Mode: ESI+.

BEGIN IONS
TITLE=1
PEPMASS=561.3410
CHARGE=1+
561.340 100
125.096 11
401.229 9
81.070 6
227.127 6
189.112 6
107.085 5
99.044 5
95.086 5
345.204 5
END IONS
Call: Ion formula probably C30H50NaO8+. Observed at 363 s.
Fragment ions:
81.070 = C6H9+
95.086 = C7H11+
99.044 = C5H7O2+
107.085 = C8H11+
189.112 = C9H17O4+
227.127 = C12H19O4+
345.204 = C19H30NaO4+
401.229 = C22H34NaO5+
561.340 = C30H50NaO8+ (precursor)

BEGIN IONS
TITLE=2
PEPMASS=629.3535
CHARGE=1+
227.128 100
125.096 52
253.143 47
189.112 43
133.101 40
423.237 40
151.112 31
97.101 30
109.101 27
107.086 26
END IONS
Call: Likely formula C32H52O12 ([M+H]+, ion C32H53O12+). Observed at 366 s.
Fragment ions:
97.101 = C7H13+
107.086 = C8H11+
109.101 = C8H13+
133.101 = C10H13+
151.112 = C10H15O+
189.112 = C9H17O4+
227.128 = C12H19O4+
253.143 = C14H21O4+
423.237 = C23H35O7+

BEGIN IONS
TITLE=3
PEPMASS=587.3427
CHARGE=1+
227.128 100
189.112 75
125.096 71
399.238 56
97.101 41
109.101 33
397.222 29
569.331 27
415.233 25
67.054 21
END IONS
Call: Ion formula probably C30H51O11+. Observed at 372 s.
Fragment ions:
67.054 = C5H7+
97.101 = C7H13+
109.101 = C8H13+
189.112 = C9H17O4+
227.128 = C12H19O4+
397.222 = C21H33O7+
399.238 = C21H35O7+
415.233 = C21H35O8+
569.331 = C30H49O10+ loss of H2O

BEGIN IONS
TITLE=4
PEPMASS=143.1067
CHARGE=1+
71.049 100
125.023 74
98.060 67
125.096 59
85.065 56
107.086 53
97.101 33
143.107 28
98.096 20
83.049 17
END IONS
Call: Precursor loses 2 H2O to 107.086, CH2O2 to 97.101. Fragments with one fitting formula: 98.096 C6H12N+, 98.060 C5H8NO+, 97.101 C7H13+, 85.065 C5H9O+, 83.049 C5H7O+, 71.049 C4H7O+. Observed at 373 s.

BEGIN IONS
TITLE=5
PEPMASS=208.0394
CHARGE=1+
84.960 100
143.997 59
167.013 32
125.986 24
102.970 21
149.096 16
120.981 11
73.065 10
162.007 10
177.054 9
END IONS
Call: Reads as calcium adduct ion (CaC7H10N3O2+). A better scan would help confirm this. Observed at 376 s.

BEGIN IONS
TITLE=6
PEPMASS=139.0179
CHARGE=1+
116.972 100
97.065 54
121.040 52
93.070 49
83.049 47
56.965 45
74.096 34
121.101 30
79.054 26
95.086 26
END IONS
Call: No confident match or formula. Observed at 377 s.

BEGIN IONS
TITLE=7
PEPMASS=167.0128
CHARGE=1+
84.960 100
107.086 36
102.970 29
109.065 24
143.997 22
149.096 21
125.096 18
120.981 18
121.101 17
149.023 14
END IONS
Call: Reads as calcium adduct ion (CaC5H7N2O2+). Observed at 377 s.

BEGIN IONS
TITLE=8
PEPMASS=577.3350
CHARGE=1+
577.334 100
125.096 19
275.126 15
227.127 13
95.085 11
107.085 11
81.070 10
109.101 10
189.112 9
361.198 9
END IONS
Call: Likely formula C30H50O9 ([M+Na]+, ion C30H50NaO9+). A better scan would help confirm this. Observed at 377 s.
Fragment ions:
81.070 = C6H9+
95.085 = C7H11+
107.085 = C8H11+
109.101 = C8H13+
189.112 = C9H17O4+
227.127 = C12H19O4+
275.126 = C14H20NaO4+
361.198 = C19H30NaO5+
577.334 = C30H50NaO9+ (precursor)

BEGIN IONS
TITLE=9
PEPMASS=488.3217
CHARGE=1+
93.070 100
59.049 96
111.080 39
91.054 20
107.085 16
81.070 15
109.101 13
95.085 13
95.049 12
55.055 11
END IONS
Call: Candidate ion formulas, none certain: C25H46NO8+, score 0.86. Assuming C25H46NO8+: main product ions: 111.080 C7H11O+, 109.101 C8H13+, 107.085 C8H11+, 95.085 C7H11+, 95.049 C6H7O+, 93.070 C7H9+, 91.054 C7H7+, 81.070 C6H9+, 59.049 C3H7O+, 55.055 C4H7+. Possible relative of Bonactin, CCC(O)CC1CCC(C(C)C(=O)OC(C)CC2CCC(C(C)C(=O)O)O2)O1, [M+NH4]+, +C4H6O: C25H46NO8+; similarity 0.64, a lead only. Observed at 377 s.

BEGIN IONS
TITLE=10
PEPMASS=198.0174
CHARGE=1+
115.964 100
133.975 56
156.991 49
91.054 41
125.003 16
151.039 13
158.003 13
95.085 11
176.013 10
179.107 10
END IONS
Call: Not annotated. Observed at 378 s.

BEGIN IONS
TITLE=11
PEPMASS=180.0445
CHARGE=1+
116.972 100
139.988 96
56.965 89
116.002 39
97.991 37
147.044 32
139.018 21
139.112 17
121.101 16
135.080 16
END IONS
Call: Not annotated. Observed at 380 s.

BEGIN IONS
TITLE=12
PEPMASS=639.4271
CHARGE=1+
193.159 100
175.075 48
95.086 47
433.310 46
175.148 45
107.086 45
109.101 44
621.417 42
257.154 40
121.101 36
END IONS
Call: Precursor loses H2O to 621.417. Candidate ion formulas, none certain: C39H59O7+, score 0.61; C40H55N4O3+, score 0.09. Top candidate: [M+H]+ of C39H58O7. Assuming C39H59O7+: fragment formulas: 621.417 C39H57O6+, 433.310 C30H41O2+, 257.154 C17H21O2+, 193.159 C13H21O+, 175.148 C13H19+, 175.075 C11H11O2+, 109.101 C8H13+, 107.086 C8H11+, 95.086 C7H11+. Observed at 380 s.

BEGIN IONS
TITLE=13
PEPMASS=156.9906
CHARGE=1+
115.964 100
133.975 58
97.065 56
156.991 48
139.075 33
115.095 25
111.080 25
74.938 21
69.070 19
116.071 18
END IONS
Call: Not annotated. Observed at 382 s.

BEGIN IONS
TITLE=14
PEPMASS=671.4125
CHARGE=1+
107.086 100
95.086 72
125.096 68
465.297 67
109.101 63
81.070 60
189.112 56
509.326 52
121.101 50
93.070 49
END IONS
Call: Fragments with one fitting formula: 109.101 C8H13+, 107.086 C8H11+, 95.086 C7H11+, 93.070 C7H9+, 81.070 C6H9+. Observed at 384 s.

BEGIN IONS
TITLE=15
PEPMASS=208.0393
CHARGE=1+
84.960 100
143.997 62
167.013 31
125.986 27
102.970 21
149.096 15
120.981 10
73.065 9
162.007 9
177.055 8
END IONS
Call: Reads as calcium adduct ion (CaC7H10N3O2+). A better scan would help confirm this. Observed at 387 s.

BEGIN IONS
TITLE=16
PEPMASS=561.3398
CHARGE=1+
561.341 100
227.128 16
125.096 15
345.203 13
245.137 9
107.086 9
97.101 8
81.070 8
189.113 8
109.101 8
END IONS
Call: Ion formula probably C30H50NaO8+. Observed at 388 s.
Fragment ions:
81.070 = C6H9+
97.101 = C7H13+
107.086 = C8H11+
109.101 = C8H13+
189.113 = C9H17O4+
227.128 = C12H19O4+
345.203 = C19H30NaO4+
561.341 = C30H50NaO8+ (precursor)

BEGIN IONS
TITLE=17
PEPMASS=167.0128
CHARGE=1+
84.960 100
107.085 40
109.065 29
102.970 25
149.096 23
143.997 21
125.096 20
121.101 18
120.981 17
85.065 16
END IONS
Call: Reads as calcium adduct ion (CaC5H7N2O2+). Observed at 388 s.

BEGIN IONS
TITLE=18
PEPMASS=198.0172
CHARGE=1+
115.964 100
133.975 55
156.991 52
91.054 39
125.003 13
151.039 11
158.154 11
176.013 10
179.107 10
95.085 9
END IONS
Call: Not annotated. Observed at 389 s.

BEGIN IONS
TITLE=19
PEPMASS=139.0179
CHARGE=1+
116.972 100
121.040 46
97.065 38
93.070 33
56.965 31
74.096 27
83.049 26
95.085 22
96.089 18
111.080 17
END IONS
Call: Unknown. Observed at 390 s.

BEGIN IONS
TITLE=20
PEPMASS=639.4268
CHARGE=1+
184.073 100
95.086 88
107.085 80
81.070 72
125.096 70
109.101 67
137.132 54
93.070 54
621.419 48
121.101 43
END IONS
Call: Candidate ion formulas, none certain: C39H59O7+, score 0.83. Top candidate: [M+H]+ of C39H58O7. Assuming C39H59O7+: main product ions: 137.132 C10H17+, 109.101 C8H13+, 107.085 C8H11+, 95.086 C7H11+, 93.070 C7H9+, 81.070 C6H9+. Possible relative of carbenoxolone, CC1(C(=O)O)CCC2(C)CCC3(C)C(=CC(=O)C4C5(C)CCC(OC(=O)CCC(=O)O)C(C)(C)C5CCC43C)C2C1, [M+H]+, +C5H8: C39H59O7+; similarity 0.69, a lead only. Observed at 392 s.

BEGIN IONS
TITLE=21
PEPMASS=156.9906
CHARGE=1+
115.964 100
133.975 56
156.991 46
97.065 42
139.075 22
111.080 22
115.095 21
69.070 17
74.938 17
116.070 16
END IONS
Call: Unknown. Observed at 393 s.

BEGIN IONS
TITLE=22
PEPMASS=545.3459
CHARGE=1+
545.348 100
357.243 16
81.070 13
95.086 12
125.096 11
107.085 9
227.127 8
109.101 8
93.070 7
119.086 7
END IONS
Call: Fragments with one fitting formula: 119.086 C9H11+, 109.101 C8H13+, 107.085 C8H11+, 95.086 C7H11+, 93.070 C7H9+, 81.070 C6H9+. Candidate ion formulas, none certain: C32H49O7+, score 0.26. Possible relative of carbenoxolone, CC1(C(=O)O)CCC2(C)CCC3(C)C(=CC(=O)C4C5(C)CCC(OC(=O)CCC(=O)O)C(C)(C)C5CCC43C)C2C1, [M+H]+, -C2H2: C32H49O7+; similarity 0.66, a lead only. Observed at 394 s.

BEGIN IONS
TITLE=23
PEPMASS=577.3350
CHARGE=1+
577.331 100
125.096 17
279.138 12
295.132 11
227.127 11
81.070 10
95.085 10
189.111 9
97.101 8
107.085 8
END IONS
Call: Ion formula probably C30H50NaO9+. A better scan would help confirm this. Observed at 400 s.
Fragment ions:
81.070 = C6H9+
95.085 = C7H11+
97.101 = C7H13+
107.085 = C8H11+
189.111 = C9H17O4+
227.127 = C12H19O4+
279.138 = C19H19O2+
577.331 = C30H50NaO9+ (precursor)

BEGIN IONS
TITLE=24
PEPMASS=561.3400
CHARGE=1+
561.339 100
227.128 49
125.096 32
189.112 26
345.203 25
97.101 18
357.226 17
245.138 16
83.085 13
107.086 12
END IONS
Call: Ion formula probably C30H50NaO8+. The call may need more than this one scan. Observed at 401 s.
Fragment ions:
83.085 = C6H11+
97.101 = C7H13+
107.086 = C8H11+
189.112 = C9H17O4+
227.128 = C12H19O4+
245.138 = C12H21O5+
345.203 = C19H30NaO4+
357.226 = C19H33O6+
561.339 = C30H50NaO8+ (precursor)

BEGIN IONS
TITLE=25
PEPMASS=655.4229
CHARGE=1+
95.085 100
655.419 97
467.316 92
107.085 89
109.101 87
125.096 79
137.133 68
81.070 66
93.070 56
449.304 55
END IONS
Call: Fragments with one fitting formula: 137.133 C10H17+, 109.101 C8H13+, 107.085 C8H11+, 95.085 C7H11+, 93.070 C7H9+, 81.070 C6H9+. Observed at 405 s.

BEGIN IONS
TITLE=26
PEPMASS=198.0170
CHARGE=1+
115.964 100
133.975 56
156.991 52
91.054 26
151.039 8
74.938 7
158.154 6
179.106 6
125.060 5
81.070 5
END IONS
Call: No confident match or formula. Observed at 411 s.

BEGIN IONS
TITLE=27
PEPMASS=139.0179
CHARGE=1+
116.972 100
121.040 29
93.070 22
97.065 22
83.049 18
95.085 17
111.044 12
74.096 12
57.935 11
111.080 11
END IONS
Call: No annotation. Observed at 420 s.

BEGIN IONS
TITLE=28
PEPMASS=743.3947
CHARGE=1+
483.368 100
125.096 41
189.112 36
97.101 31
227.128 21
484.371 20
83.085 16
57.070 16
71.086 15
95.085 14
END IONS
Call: Tentatively the lipid PI 25:1;O2 (C34H63O15P, [M+H]+). Observed at 421 s.
Fragment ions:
57.070 = C4H9+
71.086 = C5H11+
83.085 = C6H11+
95.085 = C7H11+
97.101 = C7H13+
189.112 = C9H17O4+
227.128 = C12H19O4+
483.368 = C28H51O6+

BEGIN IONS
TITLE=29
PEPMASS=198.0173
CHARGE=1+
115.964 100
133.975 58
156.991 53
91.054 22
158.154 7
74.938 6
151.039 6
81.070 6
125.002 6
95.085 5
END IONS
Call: Not annotated. Observed at 421 s.

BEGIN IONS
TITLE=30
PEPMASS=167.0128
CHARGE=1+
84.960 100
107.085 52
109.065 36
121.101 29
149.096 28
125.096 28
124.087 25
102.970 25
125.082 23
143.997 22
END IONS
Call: Reads as calcium adduct ion (CaC5H7N2O2+). Observed at 422 s.

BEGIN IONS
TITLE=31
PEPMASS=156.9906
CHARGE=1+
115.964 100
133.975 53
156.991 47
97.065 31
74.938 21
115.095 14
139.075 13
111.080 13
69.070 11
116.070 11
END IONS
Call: Reads as inorganic or metal-containing ion. A better scan would help confirm this. Observed at 424 s.

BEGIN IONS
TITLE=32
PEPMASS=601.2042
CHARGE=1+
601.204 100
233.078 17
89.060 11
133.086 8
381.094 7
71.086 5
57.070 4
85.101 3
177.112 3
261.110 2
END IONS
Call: Fragments with one fitting formula: 133.086 C6H13O3+, 89.060 C4H9O2+, 85.101 C6H13+, 71.086 C5H11+, 57.070 C4H9+. Candidate ion formulas, none certain: C32H34NaO10+, score 0.36. Observed at 424 s.

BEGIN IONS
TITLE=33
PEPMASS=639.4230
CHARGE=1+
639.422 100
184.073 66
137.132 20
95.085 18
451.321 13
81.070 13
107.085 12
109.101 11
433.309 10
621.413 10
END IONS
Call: Precursor loses H2O to 621.413. Fragments with one fitting formula: 137.132 C10H17+, 109.101 C8H13+, 107.085 C8H11+, 95.085 C7H11+, 81.070 C6H9+. Candidate ion formulas, none certain: C37H60NaO7+, score 0.32. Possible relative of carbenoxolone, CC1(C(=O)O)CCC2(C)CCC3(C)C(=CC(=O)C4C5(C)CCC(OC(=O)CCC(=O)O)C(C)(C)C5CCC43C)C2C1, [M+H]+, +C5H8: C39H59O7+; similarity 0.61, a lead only. Observed at 425 s.

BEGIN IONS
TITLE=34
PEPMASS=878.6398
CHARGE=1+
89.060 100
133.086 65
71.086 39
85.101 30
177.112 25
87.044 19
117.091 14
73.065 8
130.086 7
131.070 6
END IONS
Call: Tentatively CCCCCCCCCCCCCOCCOCCOCCOCCOCCOCCOCCOCCOCCOCCOCCOCCOCCOCCOCCO or a related isomer (C43H88O16, [M+NH4]+). Observed at 426 s.
Fragment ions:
71.086 = C5H11+
73.065 = C4H9O+
85.101 = C6H13+
87.044 = C4H7O2+
89.060 = C4H9O2+
117.091 = C6H13O2+
131.070 = C6H11O3+
133.086 = C6H13O3+
177.112 = C8H17O4+
Ranked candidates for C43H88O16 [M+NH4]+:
CCCCCCCCCCCCCOCCOCCOCCOCCOCCOCCOCCOCCOCCOCCOCCOCCOCCOCCOCCO, p=0.28
CC(C)CCCCCCCCCCOCCOCCOCCOCCOCCOCCOCCOCCOCCOCCOCCOCCOCCOCCOCCO, p=0.07
something else, p=0.65

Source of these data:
MS platform: Q Exactive
Run type: blank
Method: C18 positive ESI Q Exactive Plus
Title: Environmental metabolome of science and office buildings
